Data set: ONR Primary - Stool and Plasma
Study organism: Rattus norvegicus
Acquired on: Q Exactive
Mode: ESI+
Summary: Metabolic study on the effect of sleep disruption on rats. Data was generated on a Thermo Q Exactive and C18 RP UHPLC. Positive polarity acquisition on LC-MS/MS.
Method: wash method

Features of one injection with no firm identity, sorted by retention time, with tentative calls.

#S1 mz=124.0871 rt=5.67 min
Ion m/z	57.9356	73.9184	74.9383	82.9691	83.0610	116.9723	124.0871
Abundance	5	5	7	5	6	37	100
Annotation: Tentative composition C6H10N3+. This scan alone may not settle the call.

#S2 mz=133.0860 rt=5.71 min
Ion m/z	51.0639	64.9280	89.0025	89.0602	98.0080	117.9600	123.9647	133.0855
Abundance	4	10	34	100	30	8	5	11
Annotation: [M+H]+ of C6H12O3, probably Paraldehyde, CC1OC(C)OC(C)O1.
Possible structures for C6H12O3 [M+H]+ (probability): Paraldehyde, CC1OC(C)OC(C)O1: 71% | 9-Crown-3, C1COCCOCCO1: 8% | other: 21%
Peak assignments: 89.0602: C4H9O2+ loss of C2H4O | 133.0855: C6H13O3+ (precursor)

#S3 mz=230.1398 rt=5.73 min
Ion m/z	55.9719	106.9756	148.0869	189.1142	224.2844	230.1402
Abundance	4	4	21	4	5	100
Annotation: Tentative composition C12H16N5+.
Peak assignments: 148.0869: C8H10N3+ loss of C4H6N2 | 189.1142: C10H13N4+ loss of C2H3N | 230.1402: C12H16N5+ (precursor)

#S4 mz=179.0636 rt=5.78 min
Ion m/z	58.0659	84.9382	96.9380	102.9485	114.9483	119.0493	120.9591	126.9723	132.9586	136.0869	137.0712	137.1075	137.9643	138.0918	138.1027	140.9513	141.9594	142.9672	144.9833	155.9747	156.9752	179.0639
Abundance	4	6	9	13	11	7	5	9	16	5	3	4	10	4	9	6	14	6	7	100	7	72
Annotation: Tentative composition C9H11N2S+. This spectrum alone may not be enough to confirm it. Some main peaks are unassigned, so the spectrum may be mixed.

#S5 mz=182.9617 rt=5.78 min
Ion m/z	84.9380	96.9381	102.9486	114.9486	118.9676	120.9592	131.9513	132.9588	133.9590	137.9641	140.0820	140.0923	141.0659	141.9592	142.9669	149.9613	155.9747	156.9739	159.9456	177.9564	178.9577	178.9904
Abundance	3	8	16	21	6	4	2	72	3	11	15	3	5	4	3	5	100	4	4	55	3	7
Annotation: Likely inorganic or metal-containing ion.

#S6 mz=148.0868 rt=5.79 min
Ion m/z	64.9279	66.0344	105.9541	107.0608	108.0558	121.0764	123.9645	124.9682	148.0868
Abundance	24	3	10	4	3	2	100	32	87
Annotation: Tentative composition C8H10N3+. Some main peaks are unassigned, so the spectrum may be mixed.

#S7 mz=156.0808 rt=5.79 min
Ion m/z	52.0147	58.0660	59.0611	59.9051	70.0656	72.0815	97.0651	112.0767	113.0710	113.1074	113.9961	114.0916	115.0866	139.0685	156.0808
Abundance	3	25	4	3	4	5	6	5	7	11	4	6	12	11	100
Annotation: No confident match or formula.

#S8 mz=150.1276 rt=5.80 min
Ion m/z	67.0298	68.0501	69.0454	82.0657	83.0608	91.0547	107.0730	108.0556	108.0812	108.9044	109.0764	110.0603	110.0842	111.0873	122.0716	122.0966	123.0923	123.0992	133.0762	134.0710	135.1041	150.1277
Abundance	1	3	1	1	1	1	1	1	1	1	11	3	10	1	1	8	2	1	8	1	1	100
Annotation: Composition C10H16N+; not identified further.

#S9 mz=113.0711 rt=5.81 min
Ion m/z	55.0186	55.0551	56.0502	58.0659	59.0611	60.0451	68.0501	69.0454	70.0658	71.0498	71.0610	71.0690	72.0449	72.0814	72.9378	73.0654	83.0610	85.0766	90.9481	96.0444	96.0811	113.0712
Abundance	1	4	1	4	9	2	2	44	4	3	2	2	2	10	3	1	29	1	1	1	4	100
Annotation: Ion C5H9N2O+, likely [M+H]+ of C5H8N2O; structure open.
Peak assignments: 55.0551: C4H7+ loss of CH2N2O | 58.0659: C3H8N+ loss of C2HNO | 59.0611: C2H7N2+ loss of C3H2O | 68.0501: C4H6N+ loss of CH3NO | 69.0454: C3H5N2+ loss of C2H4O | 70.0658: C4H8N+ loss of HNCO | 71.0610: C3H7N2+ loss of C2H2O | 83.0610: C4H7N2+ loss of CH2O | 113.0712: C5H9N2O+ (precursor)

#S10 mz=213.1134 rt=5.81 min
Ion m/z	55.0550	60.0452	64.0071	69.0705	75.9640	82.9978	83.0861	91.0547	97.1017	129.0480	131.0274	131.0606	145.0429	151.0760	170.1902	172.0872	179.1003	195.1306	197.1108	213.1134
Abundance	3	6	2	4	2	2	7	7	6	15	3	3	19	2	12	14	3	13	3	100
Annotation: Tentative composition C12H13N4+. Another ion of the same compound would help confirm this.

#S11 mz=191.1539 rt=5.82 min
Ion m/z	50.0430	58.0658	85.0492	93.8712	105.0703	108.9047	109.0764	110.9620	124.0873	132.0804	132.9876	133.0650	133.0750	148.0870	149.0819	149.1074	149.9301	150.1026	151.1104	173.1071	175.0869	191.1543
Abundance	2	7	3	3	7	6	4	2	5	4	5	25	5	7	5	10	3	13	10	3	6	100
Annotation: Composition C12H19N2+; not identified further. Another ion of the same compound would help confirm this.

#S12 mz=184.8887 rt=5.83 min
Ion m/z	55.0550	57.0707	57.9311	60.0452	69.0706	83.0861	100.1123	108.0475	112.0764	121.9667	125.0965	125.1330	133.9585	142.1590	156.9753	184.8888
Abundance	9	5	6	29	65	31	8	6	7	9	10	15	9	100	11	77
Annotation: Not annotated.

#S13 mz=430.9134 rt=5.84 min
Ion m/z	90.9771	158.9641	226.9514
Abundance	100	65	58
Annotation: Probably not a sample metabolite as such: salt cluster ion, C6H6O12Na7+.

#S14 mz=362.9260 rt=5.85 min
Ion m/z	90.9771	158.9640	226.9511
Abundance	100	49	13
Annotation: Probably not a sample metabolite as such: salt cluster ion, C5H5O10Na6+.

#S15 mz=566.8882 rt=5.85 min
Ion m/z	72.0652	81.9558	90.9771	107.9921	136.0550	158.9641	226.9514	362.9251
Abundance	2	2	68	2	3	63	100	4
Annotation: Likely inorganic or metal-containing ion.
